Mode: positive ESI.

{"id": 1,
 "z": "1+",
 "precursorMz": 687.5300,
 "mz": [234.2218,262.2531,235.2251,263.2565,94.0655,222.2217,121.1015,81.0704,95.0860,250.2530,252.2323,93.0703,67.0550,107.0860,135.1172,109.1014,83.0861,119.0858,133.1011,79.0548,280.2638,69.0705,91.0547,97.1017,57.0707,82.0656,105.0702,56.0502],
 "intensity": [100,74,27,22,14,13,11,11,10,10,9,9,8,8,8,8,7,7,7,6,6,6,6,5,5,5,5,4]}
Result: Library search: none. No confident formula. Low-mass fragments fit 135.1172 C10H15+, 133.1011 C10H13+, 121.1015 C9H13+, 119.0858 C9H11+, 109.1014 C8H13+, 107.0860 C8H11+, 97.1017 C7H13+, 95.0860 C7H11+, 94.0655 C6H8N+, 93.0703 C7H9+, 91.0547 C7H7+, 83.0861 C6H11+, 82.0656 C5H8N+, 81.0704 C6H9+, 79.0548 C6H7+, 69.0705 C5H9+. Retention 507 s.

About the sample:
Species: Euphorbiaceae
MS platform: Q-Exactive Plus
Preparation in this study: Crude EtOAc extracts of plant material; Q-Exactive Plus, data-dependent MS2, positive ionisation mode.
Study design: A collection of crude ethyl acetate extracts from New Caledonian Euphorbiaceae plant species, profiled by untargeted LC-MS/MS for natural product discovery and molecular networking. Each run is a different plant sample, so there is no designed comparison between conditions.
Setting: New Caledonia
Method: Q-Exactive Plus, ddMS2, positive mode
Extract: ethyl acetate
Material: plant crude extract
Study: New Caledonian Euphorbiaceae part1
Accession: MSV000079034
